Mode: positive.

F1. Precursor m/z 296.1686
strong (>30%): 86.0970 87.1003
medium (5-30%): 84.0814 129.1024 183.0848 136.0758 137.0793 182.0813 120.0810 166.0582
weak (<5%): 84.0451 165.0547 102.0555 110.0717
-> Tentatively H-Leu-Tyr-OH, CC(C)CC(N)C(=O)NC(Cc1ccc(O)cc1)C(=O)O or a related isomer (C15H22N2O4, [M+H]+). Likely class: Carboxylic acids and derivatives. What was isolated is the M+1 isotope of that ion. Estimated probability 0.53. Elutes at 2.7 min.

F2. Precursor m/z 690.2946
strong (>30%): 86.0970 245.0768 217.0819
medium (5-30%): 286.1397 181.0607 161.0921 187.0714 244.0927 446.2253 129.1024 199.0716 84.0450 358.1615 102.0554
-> Fragments with one fitting formula: 161.0921 C6H13N2O3+, 129.1024 C6H13N2O+, 102.0554 C4H8NO2+, 86.0970 C5H12N+, 84.0450 C4H6NO+. No confident formula. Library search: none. Elutes at 2.7 min.

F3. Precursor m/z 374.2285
strong (>30%): 86.0970 [C5H12N+] 199.1805 [C11H23N2O+]
medium (5-30%): 227.1754 [C12H23N2O2+] 261.1445 [C11H21N2O5+] 148.0604 [C5H10NO4+] 129.1024 [C6H13N2O+] 84.0814 [C5H10N+]
weak (<5%): 84.0450 130.0500 130.1060 87.1002 102.0554 185.1647 85.0847
-> Tentatively Ile-Ile-Glu, CCC(C)C(N)C(=O)NC(C(=O)NC(CCC(=O)O)C(=O)O)C(C)CC or a related isomer (C17H31N3O6, [M+H]+). Estimated probability 0.51. Elutes at 2.8 min.
Chance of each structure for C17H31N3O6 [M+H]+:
Ile-Ile-Glu, CCC(C)C(N)C(=O)NC(C(=O)NC(CCC(=O)O)C(=O)O)C(C)CC, p=17%
Leu-Leu-Glu, CC(C)CC(N)C(=O)NC(CC(C)C)C(=O)NC(CCC(=O)O)C(=O)O, p=10%
Ile-Leu-Glu, CCC(C)C(N)C(=O)NC(CC(C)C)C(=O)NC(CCC(=O)O)C(=O)O, p=7%
Leu-Ile-Glu, CCC(C)C(NC(=O)C(N)CC(C)C)C(=O)NC(CCC(=O)O)C(=O)O, p=5%
not listed, p=61%

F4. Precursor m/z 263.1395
strong (>30%): 86.0970 [C5H12N+] 263.1393 [C14H19N2O3+ (precursor)]
medium (5-30%): 150.0584 104.0532 120.0810 [C8H10N+] 245.1288 [C14H17N2O2+ (H2O lost)] 116.0708 [C5H10NO2+] 217.1352 84.0814 [C5H10N+] 129.1024 [C6H13N2O+] 87.0446 [C4H7O2+]
weak (<5%): 169.1336 133.0318 166.0863 [C9H12NO2+ (C5H7NO lost)]
-> Tentative composition C14H19N2O3+. This scan alone may not settle the call. Estimated probability 0.67. Elutes at 2.8 min.
Chance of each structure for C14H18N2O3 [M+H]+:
Reposal, CCC1(C2=CC3CCC(C2)C3)C(=O)NC(=O)NC1=O, p=20%
not listed, p=80%

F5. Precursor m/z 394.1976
strong (>30%): 120.0810 [C8H10N+] 219.1492 [C13H19N2O+]
medium (5-30%): 86.0970 [C5H12N+] 247.1456 148.0604 [C5H10NO4+] 84.0814 [C5H10N+] 129.1024 [C6H13N2O+] 295.1288 [C14H19N2O5+ (C5H9NO lost)] 84.0450 [C4H6NO+]
weak (<5%): 130.0499 [C5H8NO3+] 102.0554 110.0716 116.0709 136.0759
-> [M+H]+ of C19H27N3O6; probably Val-Phe-Glu, CC(C)C(N)C(=O)NC(Cc1ccccc1)C(=O)NC(CCC(=O)O)C(=O)O or a near isomer. Estimated probability 0.70. Elutes at 2.8 min.
Chance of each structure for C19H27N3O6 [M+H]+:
Val-Phe-Glu, CC(C)C(N)C(=O)NC(Cc1ccccc1)C(=O)NC(CCC(=O)O)C(=O)O, p=70%
Phe-Val-Glu, CC(C)C(NC(=O)C(N)Cc1ccccc1)C(=O)NC(CCC(=O)O)C(=O)O, p=4%
not listed, p=26%

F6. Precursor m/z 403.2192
strong (>30%): 86.0970 [C5H12N+]
medium (5-30%): 143.1179 [C7H15N2O+] 129.1024 [C6H13N2O+] 199.1805 [C11H23N2O+] 171.1128 [C8H15N2O2+] 173.1285 [C8H17N2O2+] 157.1336 [C8H17N2O+] 201.1234 [C9H17N2O3+] 185.1285 [C9H17N2O2+] 84.0814 [C5H10N+] 203.1391 [C9H19N2O3+] 84.0450 [C4H6NO+] 233.1494 [C10H21N2O4+] 227.1754 [C12H23N2O2+]
-> Likely formula C17H30N4O7 ([M+H]+, ion C17H31N4O7+). Estimated probability 0.82. Elutes at 2.8 min.

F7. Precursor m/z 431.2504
strong (>30%): 86.0970 [C5H12N+] 129.1024 [C6H13N2O+] 84.0814 [C5H10N+]
medium (5-30%): 199.1805 [C11H23N2O+] 185.1285 [C9H17N2O2+] 148.0604 [C5H10NO4+] 247.1289 [C10H19N2O5+] 143.1179 [C7H15N2O+] 157.1335 [C8H17N2O+] 130.1061 84.0450 [C4H6NO+] 171.1127 [C8H15N2O2+] 185.1646 [C10H21N2O+] 201.0871 [C8H13N2O4+]
-> Likely formula C19H34N4O7 ([M+H]+, ion C19H35N4O7+). Estimated probability 0.81. Elutes at 2.8 min.

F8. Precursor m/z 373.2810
strong (>30%): 86.0969 [C5H12N+] 129.1023 [C6H13N2O+] 84.0813 [C5H10N+]
medium (5-30%): 143.1179 [C7H15N2O+] 373.2814 [C18H37N4O4+ (precursor)] 185.1285 [C9H17N2O2+] 203.1389 [C9H19N2O3+] 161.0920 [C6H13N2O3+] 157.1335 [C8H17N2O+] 189.1233 [C8H17N2O3+] 171.1127 [C8H15N2O2+] 144.0655 [C6H10NO3+] 84.0449 [C4H6NO+] 185.1646 [C10H21N2O+]
-> Tentatively Leu-Lys-Leu, CC(C)CC(N)C(=O)NC(CCCCN)C(=O)NC(CC(C)C)C(=O)O or a related isomer (C18H36N4O4, [M+H]+). Estimated probability 0.52. Elutes at 2.9 min.

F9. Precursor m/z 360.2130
strong (>30%): 86.0970 [C5H12N+] 199.1805 [C11H23N2O+]
medium (5-30%): 227.1754 [C12H23N2O2+] 247.1287 [C10H19N2O5+] 185.1648 [C10H21N2O+] 84.0814 [C5H10N+] 129.1024 [C6H13N2O+]
weak (<5%): 87.0446 120.0810 84.0450 87.1002 136.0757 215.1389 118.0865
-> Likely formula C16H29N3O6 ([M+H]+, ion C16H30N3O6+). Estimated probability 0.97. Elutes at 2.9 min.
Chance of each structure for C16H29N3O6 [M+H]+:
Ile-Ile-Asp, CCC(C)C(N)C(=O)NC(C(=O)NC(CC(=O)O)C(=O)O)C(C)CC, p=11%
Ile-Leu-Asp, CCC(C)C(N)C(=O)NC(CC(C)C)C(=O)NC(CC(=O)O)C(=O)O, p=9%
Leu-Ile-Asp, CCC(C)C(NC(=O)C(N)CC(C)C)C(=O)NC(CC(=O)O)C(=O)O, p=8%
Leu-Leu-Asp, CC(C)CC(N)C(=O)NC(CC(C)C)C(=O)NC(CC(=O)O)C(=O)O, p=6%
not listed, p=66%

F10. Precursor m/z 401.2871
strong (>30%): 401.2870 [C18H37N6O4+ (precursor)] 86.0970 [C5H12N+]
medium (5-30%): 225.1710 [C11H21N4O+] 84.0814 [C5H10N+] 129.1024 [C6H13N2O+] 288.2029 [C12H26N5O3+] 229.1547 [C11H21N2O3+] 84.0450 [C4H6NO+] 183.1492 [C10H19N2O+] 112.0872 [C5H10N3+] 157.1086 [C6H13N4O+] 271.1763 [C12H23N4O3+] 215.1390 [C10H19N2O3+] 116.0709 [C5H10NO2+]
-> [M+H]+ of C18H36N6O4; probably isoleucylleucylarginine, CCC(C)C(N)C(=O)NC(CC(C)C)C(=O)NC(CCCN=C(N)N)C(=O)O or a near isomer. Estimated probability 0.82. Elutes at 2.9 min.

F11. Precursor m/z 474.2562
strong (>30%): 86.0970 [C5H12N+] 129.1024 [C6H13N2O+]
medium (5-30%): 143.0815 [C6H11N2O2+] 84.0814 [C5H10N+] 115.0869 [C5H11N2O+] 84.0450 [C4H6NO+] 102.0554 [C4H8NO2+] 201.1232 [C9H17N2O3+] 272.1247 [C11H18N3O5+] 171.1492 [C9H19N2O+] 132.1021 [C6H14NO2+] 199.1441 [C10H19N2O2+] 201.0873 [C8H13N2O4+] 143.1179 [C7H15N2O+]
-> Tentative composition C20H36N5O8+. Estimated probability 0.51. Elutes at 2.9 min.

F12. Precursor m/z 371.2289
strong (>30%): 229.1547 [C11H21N2O3+] 86.0970 [C5H12N+] 116.0709 [C5H10NO2+] 129.1024 [C6H13N2O+] 84.0814 [C5H10N+]
medium (5-30%): 185.1285 [C9H17N2O2+] 157.1337 [C8H17N2O+] 187.1078 [C8H15N2O3+] 169.0972 [C8H13N2O2+] 141.1023 [C7H13N2O+] 110.0717 [C5H8N3+] 155.0815 [C7H11N2O2+] 84.0450 [C4H6NO+] 127.0868 [C6H11N2O+]
-> Tentative composition C17H31N4O5+. Estimated probability 0.59. Elutes at 2.9 min.

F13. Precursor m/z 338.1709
strong (>30%): 145.0972 173.0921 [C7H13N2O3+] 120.0810 [C8H10N+] 166.0863 [C9H12NO2+]
medium (5-30%): 86.0970 [C5H12N+] 101.0714 [C4H9N2O+] 84.0814 [C5H10N+] 129.1024 [C6H13N2O+] 84.0450 [C4H6NO+] 237.1230 [C12H17N2O3+] 100.0762 [C5H10NO+] 136.0758 [C8H10NO+]
weak (<5%): 127.0868 [C6H11N2O+] 110.0716 [C5H8N3+]
-> Tentatively Ala-Thr-Phe, CC(N)C(=O)NC(C(=O)NC(Cc1ccccc1)C(=O)O)C(C)O or a related isomer (C16H23N3O5, [M+H]+). Estimated probability 0.50. Elutes at 3.0 min.

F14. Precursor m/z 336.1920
strong (>30%): 120.0811 [C8H10N+] 219.1493 [C13H19N2O+]
medium (5-30%): 86.0970 [C5H12N+] 247.1442 [C14H19N2O2+ (C3H7NO2 lost)] 237.1233 [C12H17N2O3+ (C5H9NO lost)] 129.1024 [C6H13N2O+] 84.0814 [C5H10N+]
weak (<5%): 84.0450 189.1236 110.0716 116.0709 304.1453 143.1183 136.0756
-> Tentatively Ala-Val-Phe, CC(N)C(=O)NC(C(=O)NC(Cc1ccccc1)C(=O)O)C(C)C or a related isomer (C17H25N3O4, [M+H]+). Estimated probability 0.51. Elutes at 3.0 min.

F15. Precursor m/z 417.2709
strong (>30%): 86.0970 [C5H12N+]
medium (5-30%): 185.1649 [C10H21N2O+] 171.1492 [C9H19N2O+] 129.1024 [C6H13N2O+] 213.1597 [C11H21N2O2+] 169.0972 [C8H13N2O2+] 201.1234 [C9H17N2O3+] 84.0814 [C5H10N+] 199.1441 [C10H19N2O2+] 141.1023 [C7H13N2O+] 187.1077 [C8H15N2O3+] 229.1184 [C10H17N2O4+] 219.1338 [C9H19N2O4+] 215.1031 [C9H15N2O4+]
-> Likely formula C19H36N4O6 ([M+H]+, ion C19H37N4O6+). Estimated probability 0.82. Elutes at 3.0 min.

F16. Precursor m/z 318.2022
strong (>30%): 173.1285 [C8H17N2O2+] 86.0970 [C5H12N+] 159.1129 [C7H15N2O2+] 187.1441 [C9H19N2O2+]
medium (5-30%): 201.1234 [C9H17N2O3+] 84.0814 [C5H10N+] 120.0810 [C8H10N+] 318.2061 [C14H28N3O5+ (precursor)] 129.1024 [C6H13N2O+] 87.0559 [C3H7N2O+] 187.1081 [C8H15N2O3+] 215.1391 [C10H19N2O3+] 128.1072 [C7H14NO+] 84.0450 [C4H6NO+]
-> Tentatively Ser-Val-Leu, CC(C)CC(NC(=O)C(NC(=O)C(N)CO)C(C)C)C(=O)O or a related isomer (C14H27N3O5, [M+H]+). Estimated probability 0.51. Elutes at 3.0 min.
Chance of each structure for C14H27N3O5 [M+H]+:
Ser-Val-Ile, CCC(C)C(NC(=O)C(NC(=O)C(N)CO)C(C)C)C(=O)O, p=20%
Ser-Val-Leu, CC(C)CC(NC(=O)C(NC(=O)C(N)CO)C(C)C)C(=O)O, p=15%
Ser-Leu-Val, CC(C)CC(NC(=O)C(N)CO)C(=O)NC(C(=O)O)C(C)C, p=7%
not listed, p=58%

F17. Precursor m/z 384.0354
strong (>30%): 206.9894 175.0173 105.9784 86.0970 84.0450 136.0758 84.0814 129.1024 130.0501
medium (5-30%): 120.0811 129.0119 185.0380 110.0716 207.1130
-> Fragments with one fitting formula: 136.0758 C8H10NO+, 130.0501 C5H8NO3+, 129.1024 C6H13N2O+, 120.0811 C8H10N+, 110.0716 C5H8N3+, 86.0970 C5H12N+, 84.0814 C5H10N+, 84.0450 C4H6NO+. No confident formula. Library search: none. Elutes at 3.0 min.

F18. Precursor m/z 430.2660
strong (>30%): 86.0970 [C5H12N+] 129.1024 [C6H13N2O+]
medium (5-30%): 84.0814 [C5H10N+] 157.1337 [C8H17N2O+] 242.1499 [C11H20N3O3+] 84.0450 [C4H6NO+] 143.1179 [C7H15N2O+] 185.1286 [C9H17N2O2+] 228.1343 [C10H18N3O3+] 204.0977 [C7H14N3O4+] 171.1128 [C8H15N2O2+] 199.1805 [C11H23N2O+] 197.1284 [C10H17N2O2+] 120.0810 [C8H10N+]
-> Likely formula C19H35N5O6 ([M+H]+, ion C19H36N5O6+). Estimated probability 0.89. Elutes at 3.1 min.

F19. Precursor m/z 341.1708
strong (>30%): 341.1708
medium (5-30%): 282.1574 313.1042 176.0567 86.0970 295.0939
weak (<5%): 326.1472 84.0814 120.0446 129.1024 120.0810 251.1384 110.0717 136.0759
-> Fragments with one fitting formula: 136.0759 C8H10NO+, 129.1024 C6H13N2O+, 120.0810 C8H10N+, 110.0717 C5H8N3+, 86.0970 C5H12N+, 84.0814 C5H10N+. No confident formula. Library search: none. Elutes at 3.1 min.

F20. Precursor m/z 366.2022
strong (>30%): 86.0970 [C5H12N+] 157.1336 [C8H17N2O+]
medium (5-30%): 182.0812 [C9H12NO3+] 120.0810 [C8H10N+] 185.1284 [C9H17N2O2+] 129.1023 [C6H13N2O+] 84.0814 [C5H10N+] 136.0757 [C8H10NO+] 253.1182 [C12H17N2O4+] 165.0546 [C9H9O3+] 143.1179 [C7H15N2O+] 233.1648 [C14H21N2O+] 84.0450 [C4H6NO+]
weak (<5%): 102.0554
-> Tentatively Ala-Ile-Tyr, CCC(C)C(NC(=O)C(C)N)C(=O)NC(Cc1ccc(O)cc1)C(=O)O or a related isomer (C18H27N3O5, [M+H]+). Estimated probability 0.52. Elutes at 3.2 min.
Chance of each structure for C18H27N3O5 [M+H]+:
Ile-Ala-Tyr, CCC(C)C(N)C(=O)NC(C)C(=O)NC(Cc1ccc(O)cc1)C(=O)O, p=17%
Ala-Ile-Tyr, CCC(C)C(NC(=O)C(C)N)C(=O)NC(Cc1ccc(O)cc1)C(=O)O, p=10%
Leu-Ala-Tyr, CC(C)CC(N)C(=O)NC(C)C(=O)NC(Cc1ccc(O)cc1)C(=O)O, p=6%
not listed, p=67%

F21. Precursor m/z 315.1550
strong (>30%): 315.1551 [C14H23N2O6+ (precursor)]
medium (5-30%): 86.0970 [C5H12N+] 227.1025 [C10H15N2O4+ (C4H8O2 lost)] 167.0815 [C8H11N2O2+] 84.0814 [C5H10N+] 300.1314 [C13H20N2O6+•] 129.1024 [C6H13N2O+]
weak (<5%): 240.1103 [C11H16N2O4+•] 212.0785 [C9H12N2O4+•] 152.0582 [C7H8N2O2+•] 239.1024 [C11H15N2O4+ (C3H8O2 lost)] 84.0450 [C4H6NO+] 213.0868 [C9H13N2O4+] 110.0716
-> Tentative composition C14H23N2O6+. Estimated probability 0.58. Elutes at 3.2 min.

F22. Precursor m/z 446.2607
strong (>30%): 86.0970 [C5H12N+]
medium (5-30%): 129.1024 [C6H13N2O+] 173.1285 [C8H17N2O2+] 228.1342 [C10H18N3O3+] 84.0814 [C5H10N+] 143.1179 [C7H15N2O+] 201.1234 [C9H17N2O3+] 183.1127 [C9H15N2O2+] 315.1662 [C13H23N4O5+] 120.0809 [C8H10N+] 84.0450 [C4H6NO+] 219.1338 [C9H19N2O4+] 216.0978 [C8H14N3O4+] 136.0758 [C8H10NO+]
-> Tentative composition C19H36N5O7+. The call may need more than this one scan. Estimated probability 0.59. Elutes at 3.2 min.

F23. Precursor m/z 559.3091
strong (>30%): 86.0970 [C5H12N+] 199.1805 [C11H23N2O+]
medium (5-30%): 129.1023 [C6H13N2O+] 84.0814 [C5H10N+] 84.0450 [C4H6NO+] 227.1753 [C12H23N2O2+] 161.0920 [C6H13N2O3+] 244.0927 [C9H14N3O5+] 147.0764 [C5H11N2O3+] 143.1178 [C7H15N2O+] 116.0709 [C5H10NO2+] 357.1763 [C15H25N4O6+] 171.1127 [C8H15N2O2+] 101.0713 [C4H9N2O+]
-> Tentative composition C24H43N6O9+. The call may need more than this one scan. Estimated probability 0.54. Elutes at 3.2 min.

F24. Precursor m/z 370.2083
strong (>30%): 86.0970 [C5H12N+] 110.0716 [C5H8N3+]
medium (5-30%): 132.1020 [C6H14NO2+] 84.0814 [C5H10N+] 129.1024 [C6H13N2O+] 282.1497 120.0810 [C8H10N+] 195.0876 [C8H11N4O2+] 84.0450 [C4H6NO+] 136.0758 [C8H10NO+]
weak (<5%): 308.1714 87.1002 116.0711 178.0611
-> Tentative composition C16H28N5O5+. The call may need more than this one scan. Estimated probability 0.57. Elutes at 3.2 min.

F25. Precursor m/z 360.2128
strong (>30%): 86.0970 [C5H12N+] 183.1128 [C9H15N2O2+] 132.1020 [C6H14NO2+] 201.1233 [C9H17N2O3+]
medium (5-30%): 84.0449 [C4H6NO+] 211.1076 [C10H15N2O3+] 229.1181 [C10H17N2O4+] 102.0553 [C4H8NO2+] 156.1019 [C8H14NO2+] 138.0913 [C8H12NO+] 118.0865 [C5H12NO2+] 215.1389 [C10H19N2O3+] 197.1284 [C10H17N2O2+] 129.1023 [C6H13N2O+]
-> Tentatively Glu-Val-Ile, CCC(C)C(NC(=O)C(NC(=O)C(N)CCC(=O)O)C(C)C)C(=O)O or a related isomer (C16H29N3O6, [M+H]+). Estimated probability 0.52. Elutes at 3.3 min.
Chance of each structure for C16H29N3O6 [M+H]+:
Glu-Val-Ile, CCC(C)C(NC(=O)C(NC(=O)C(N)CCC(=O)O)C(C)C)C(=O)O, p=25%
Glu-Val-Leu, CC(C)CC(NC(=O)C(NC(=O)C(N)CCC(=O)O)C(C)C)C(=O)O, p=13%
not listed, p=62%

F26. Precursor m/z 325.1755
strong (>30%): 325.1756 [C16H25N2O5+ (precursor)]
medium (5-30%): 251.1390 [C13H19N2O3+ (C3H6O2 lost)] 266.1624 [C14H22N2O3+•] 310.1522 [C15H22N2O5+•] 86.0970 [C5H12N+] 84.0814 [C5H10N+]
weak (<5%): 129.1024 [C6H13N2O+] 120.0810 [C8H10N+] 295.1281 [C14H19N2O5+ (C2H6 lost)] 84.0450 [C4H6NO+] 136.0757 [C8H10NO+] 171.0893 307.1269 197.0922 [C9H13N2O3+]
-> Tentative composition C16H25N2O5+. This scan alone may not settle the call. Estimated probability 0.69. Elutes at 3.3 min.
Chance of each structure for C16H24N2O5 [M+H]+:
COC1=C(NC2=CCCCC2)CC(O)(CO)CC1=NCC(=O)O (in silico), p=10%
not listed, p=90%

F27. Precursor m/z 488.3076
strong (>30%): 86.0970 [C5H12N+] 84.0814 [C5H10N+] 129.1024 [C6H13N2O+]
medium (5-30%): 488.3107 [C22H42N5O7+ (precursor)] 187.1077 [C8H15N2O3+] 143.1179 [C7H15N2O+] 185.1647 [C10H21N2O+] 171.1128 [C8H15N2O2+] 201.1234 [C9H17N2O3+] 226.1184 [C10H16N3O3+] 157.1335 [C8H17N2O+] 159.1127 [C7H15N2O2+] 244.1291 [C10H18N3O4+] 213.1596 [C11H21N2O2+]
-> Likely formula C22H41N5O7 ([M+H]+, ion C22H42N5O7+). Estimated probability 0.81. Elutes at 3.3 min.

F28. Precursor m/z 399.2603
strong (>30%): 86.0970 [C5H12N+] 116.0709 [C5H10NO2+] 187.1077 [C8H15N2O3+] 185.1649 [C10H21N2O+] 213.1598 [C11H21N2O2+] 183.1493 [C10H19N2O+] 169.1336 [C9H17N2O+] 211.1441 [C11H19N2O2+] 197.1285 [C10H17N2O2+] 286.1761 [C13H24N3O4+]
medium (5-30%): 173.0921 [C7H13N2O3+] 84.0814 [C5H10N+] 129.1024 [C6H13N2O+] 399.2619 [C19H35N4O5+ (precursor)]
-> Tentatively CCC(C)C(N)C(=O)NC(C)C(=O)NC(C(=O)N1CCCC1C(=O)O)C(C)C or a related isomer (C19H34N4O5, [M+H]+). Estimated probability 0.51. Elutes at 3.4 min.

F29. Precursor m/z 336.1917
strong (>30%): 86.0970 [C5H12N+] 120.0810 [C8H10N+] 233.1647 [C14H21N2O+]
medium (5-30%): 223.1078 [C11H15N2O3+] 261.1596 [C15H21N2O2+ (C2H5NO2 lost)] 84.0813 [C5H10N+] 129.1023 [C6H13N2O+] 157.1335 [C8H17N2O+]
weak (<5%): 84.0450 189.1234 110.0716 143.1179 185.1285 116.0710
-> Tentatively Leu-Phe-Gly, CC(C)CC(N)C(=O)NC(Cc1ccccc1)C(=O)NCC(=O)O or a related isomer (C17H25N3O4, [M+H]+). Estimated probability 0.52. Elutes at 3.4 min.
Chance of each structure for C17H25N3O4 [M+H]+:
Leu-Phe-Gly, CC(C)CC(N)C(=O)NC(Cc1ccccc1)C(=O)NCC(=O)O, p=38%
Ile-Phe-Gly, CCC(C)C(N)C(=O)NC(Cc1ccccc1)C(=O)NCC(=O)O, p=7%
not listed, p=55%

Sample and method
Source given for the study: environmental samples
Mass spectrometer: Q Exactive
Preparation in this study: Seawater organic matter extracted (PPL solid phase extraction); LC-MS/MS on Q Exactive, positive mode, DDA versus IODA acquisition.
Material: seawater dissolved organic matter
Method: IODA acquisition, positive mode
Study: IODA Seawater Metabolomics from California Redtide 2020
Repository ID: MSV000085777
